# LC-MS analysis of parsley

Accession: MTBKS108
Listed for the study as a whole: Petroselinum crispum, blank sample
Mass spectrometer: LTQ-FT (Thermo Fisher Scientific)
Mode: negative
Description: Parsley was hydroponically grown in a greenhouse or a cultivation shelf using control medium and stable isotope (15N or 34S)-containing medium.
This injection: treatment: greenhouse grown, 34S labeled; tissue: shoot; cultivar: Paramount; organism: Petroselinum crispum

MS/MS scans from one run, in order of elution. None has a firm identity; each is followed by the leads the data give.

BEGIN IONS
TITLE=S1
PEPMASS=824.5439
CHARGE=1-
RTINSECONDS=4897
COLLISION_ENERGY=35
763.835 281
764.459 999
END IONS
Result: Ion formula probably C45H79NO10P-. This scan alone may not settle the call.

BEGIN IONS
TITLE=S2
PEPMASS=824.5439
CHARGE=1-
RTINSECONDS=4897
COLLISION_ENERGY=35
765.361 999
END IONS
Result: Ion formula probably C45H79NO10P-. Some main peaks are unassigned, so the spectrum may be mixed.

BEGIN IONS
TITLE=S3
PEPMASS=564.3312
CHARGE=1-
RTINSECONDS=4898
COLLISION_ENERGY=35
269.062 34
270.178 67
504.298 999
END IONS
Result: Ion formula probably C27H51NO9P-. This scan alone may not settle the call. Some main peaks are unassigned, so the spectrum may be mixed.

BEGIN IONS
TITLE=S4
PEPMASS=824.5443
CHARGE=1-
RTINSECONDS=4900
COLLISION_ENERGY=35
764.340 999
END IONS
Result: Ion formula probably C45H79NO10P-. This scan alone may not settle the call. Some main peaks are unassigned, so the spectrum may be mixed.

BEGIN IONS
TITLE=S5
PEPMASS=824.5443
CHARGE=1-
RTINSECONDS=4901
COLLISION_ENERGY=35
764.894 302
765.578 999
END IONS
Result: Ion formula probably C45H79NO10P-.

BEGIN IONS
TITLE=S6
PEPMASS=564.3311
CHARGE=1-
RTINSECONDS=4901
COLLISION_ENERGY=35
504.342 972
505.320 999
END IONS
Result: Ion formula probably C27H51NO9P-. This scan alone may not settle the call. (p = 0.71)

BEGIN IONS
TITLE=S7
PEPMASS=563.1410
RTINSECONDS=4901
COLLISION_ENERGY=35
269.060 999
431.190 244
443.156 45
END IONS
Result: Ion formula probably C26H27O14-. This scan alone may not settle the call. (p = 0.81)

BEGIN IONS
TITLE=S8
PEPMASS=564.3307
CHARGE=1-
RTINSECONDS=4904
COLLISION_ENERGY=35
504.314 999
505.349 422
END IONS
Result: Ion formula probably C27H51NO9P-. This scan alone may not settle the call.

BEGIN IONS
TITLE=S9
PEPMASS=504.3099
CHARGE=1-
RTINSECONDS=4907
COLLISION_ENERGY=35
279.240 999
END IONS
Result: Ion formula probably C25H47NO7P-. Another ion of the same compound would help confirm this.

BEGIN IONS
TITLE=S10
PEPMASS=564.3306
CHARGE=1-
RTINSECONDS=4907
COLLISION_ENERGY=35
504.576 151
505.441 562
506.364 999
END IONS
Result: Ion formula probably C27H51NO9P-. This scan alone may not settle the call. Some main peaks are unassigned, so the spectrum may be mixed.

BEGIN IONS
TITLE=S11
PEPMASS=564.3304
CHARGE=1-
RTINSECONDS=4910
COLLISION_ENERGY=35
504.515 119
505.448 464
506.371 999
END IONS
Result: Ion formula probably C27H51NO9P-. This scan alone may not settle the call. Some main peaks are unassigned, so the spectrum may be mixed.

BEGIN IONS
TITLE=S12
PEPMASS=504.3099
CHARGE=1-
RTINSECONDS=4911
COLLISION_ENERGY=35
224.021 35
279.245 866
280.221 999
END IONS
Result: Ion formula probably C25H47NO7P-. Another ion of the same compound would help confirm this. (p = 0.70)

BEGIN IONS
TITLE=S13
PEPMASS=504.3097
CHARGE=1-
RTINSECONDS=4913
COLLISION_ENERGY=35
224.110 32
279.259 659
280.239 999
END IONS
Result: Ion formula probably C25H47NO7P-. Another ion of the same compound would help confirm this.

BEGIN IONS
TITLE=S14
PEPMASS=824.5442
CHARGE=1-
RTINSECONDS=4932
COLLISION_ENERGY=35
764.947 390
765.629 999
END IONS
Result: Ion formula probably C45H79NO10P-. Some main peaks are unassigned, so the spectrum may be mixed.

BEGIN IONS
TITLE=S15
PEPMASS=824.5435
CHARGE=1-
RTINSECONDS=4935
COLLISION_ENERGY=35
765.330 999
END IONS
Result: Ion formula probably C45H79NO10P-. Some main peaks are unassigned, so the spectrum may be mixed.

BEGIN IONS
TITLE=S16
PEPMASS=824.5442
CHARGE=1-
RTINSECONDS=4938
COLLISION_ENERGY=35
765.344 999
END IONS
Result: Ion formula probably C45H79NO10P-. Some main peaks are unassigned, so the spectrum may be mixed.

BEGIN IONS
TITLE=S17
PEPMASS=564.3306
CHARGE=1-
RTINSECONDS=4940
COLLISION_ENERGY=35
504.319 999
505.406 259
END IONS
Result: Ion formula probably C27H51NO9P-.

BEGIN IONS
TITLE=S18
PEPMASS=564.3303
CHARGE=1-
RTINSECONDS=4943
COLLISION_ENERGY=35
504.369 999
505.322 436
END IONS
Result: Ion formula probably C27H51NO9P-. This scan alone may not settle the call. Some main peaks are unassigned, so the spectrum may be mixed.

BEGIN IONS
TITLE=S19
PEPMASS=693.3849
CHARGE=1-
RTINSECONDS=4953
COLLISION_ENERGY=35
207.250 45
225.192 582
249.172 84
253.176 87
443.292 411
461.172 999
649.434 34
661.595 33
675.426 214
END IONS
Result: Ion formula probably C37H57O12-. This scan alone may not settle the call. Some main peaks are unassigned, so the spectrum may be mixed.

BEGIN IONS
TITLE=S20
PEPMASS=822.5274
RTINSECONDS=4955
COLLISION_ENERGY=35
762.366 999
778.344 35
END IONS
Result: Ion formula probably C45H77NO10P-. Some main peaks are unassigned, so the spectrum may be mixed.

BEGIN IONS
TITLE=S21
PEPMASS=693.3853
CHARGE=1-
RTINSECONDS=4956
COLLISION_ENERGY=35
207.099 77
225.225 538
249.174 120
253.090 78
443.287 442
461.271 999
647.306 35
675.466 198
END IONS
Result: Ion formula probably C37H57O12-. This scan alone may not settle the call. Some main peaks are unassigned, so the spectrum may be mixed.

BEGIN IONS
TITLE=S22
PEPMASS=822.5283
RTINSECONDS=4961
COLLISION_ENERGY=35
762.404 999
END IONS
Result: Ion formula probably C45H77NO10P-. Some main peaks are unassigned, so the spectrum may be mixed.

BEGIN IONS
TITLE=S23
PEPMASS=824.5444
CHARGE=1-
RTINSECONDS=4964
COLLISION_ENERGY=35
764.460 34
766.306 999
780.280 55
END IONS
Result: Ion formula probably C45H79NO10P-. Some main peaks are unassigned, so the spectrum may be mixed.

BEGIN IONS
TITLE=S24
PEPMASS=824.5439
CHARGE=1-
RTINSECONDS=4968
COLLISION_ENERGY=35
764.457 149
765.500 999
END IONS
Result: Ion formula probably C45H79NO10P-. This scan alone may not settle the call.

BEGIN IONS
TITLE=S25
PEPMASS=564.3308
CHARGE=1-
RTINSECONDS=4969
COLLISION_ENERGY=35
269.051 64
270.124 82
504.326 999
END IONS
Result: Composition C27H51NO9P-; not identified further. This scan alone may not settle the call.

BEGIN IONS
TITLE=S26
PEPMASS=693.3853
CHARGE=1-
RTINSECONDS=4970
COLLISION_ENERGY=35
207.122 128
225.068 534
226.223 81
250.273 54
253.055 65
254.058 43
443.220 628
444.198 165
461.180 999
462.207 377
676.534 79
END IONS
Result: Ion formula probably C37H57O12-. This scan alone may not settle the call.

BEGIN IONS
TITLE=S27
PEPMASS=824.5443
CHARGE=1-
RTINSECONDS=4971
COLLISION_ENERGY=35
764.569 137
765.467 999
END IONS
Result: Ion formula probably C45H79NO10P-. This scan alone may not settle the call.

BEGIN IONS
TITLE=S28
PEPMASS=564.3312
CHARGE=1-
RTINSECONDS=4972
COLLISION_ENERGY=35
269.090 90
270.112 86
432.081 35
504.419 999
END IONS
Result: Ion formula probably C27H51NO9P-. Some main peaks are unassigned, so the spectrum may be mixed.

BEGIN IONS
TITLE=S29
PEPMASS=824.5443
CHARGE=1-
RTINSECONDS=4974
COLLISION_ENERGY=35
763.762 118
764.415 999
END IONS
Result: Ion formula probably C45H79NO10P-. This scan alone may not settle the call. Some main peaks are unassigned, so the spectrum may be mixed.
